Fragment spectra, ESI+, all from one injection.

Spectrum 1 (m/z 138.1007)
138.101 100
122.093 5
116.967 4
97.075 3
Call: Tentative composition C7H12N3+. This scan alone may not settle the call. Retention 10.0 min.

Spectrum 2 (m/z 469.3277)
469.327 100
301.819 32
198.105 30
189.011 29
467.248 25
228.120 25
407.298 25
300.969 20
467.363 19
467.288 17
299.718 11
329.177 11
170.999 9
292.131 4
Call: The ion is C28H46NaO4+. This ion alone may not settle the call. Retention 9.2 min.

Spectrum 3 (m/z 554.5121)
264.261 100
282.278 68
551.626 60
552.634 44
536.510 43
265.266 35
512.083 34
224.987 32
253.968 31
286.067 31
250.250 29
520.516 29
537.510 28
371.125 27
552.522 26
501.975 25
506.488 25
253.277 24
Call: Tentative composition C34H68NO4+. Much of the strong signal is not assigned to this ion. Retention 9.6 min.

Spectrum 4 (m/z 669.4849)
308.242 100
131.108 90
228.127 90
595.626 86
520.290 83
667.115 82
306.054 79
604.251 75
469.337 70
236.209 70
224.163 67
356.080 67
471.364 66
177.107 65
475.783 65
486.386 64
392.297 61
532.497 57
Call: Tentative composition C36H70NaO9+. This ion alone may not settle the call. Retention 9.2 min.

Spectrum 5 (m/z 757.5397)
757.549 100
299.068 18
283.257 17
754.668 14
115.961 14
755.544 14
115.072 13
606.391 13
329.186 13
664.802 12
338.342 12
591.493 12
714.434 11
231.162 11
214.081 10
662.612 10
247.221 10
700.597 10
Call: Tentative composition C40H78NaO11+. This ion alone may not settle the call. Retention 9.1 min.

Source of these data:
Organism or sample type: Homo sapiens
MS platform: maXis
Preparation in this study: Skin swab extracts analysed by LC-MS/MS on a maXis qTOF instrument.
Material: skin swab extract
Dataset: skin swabs
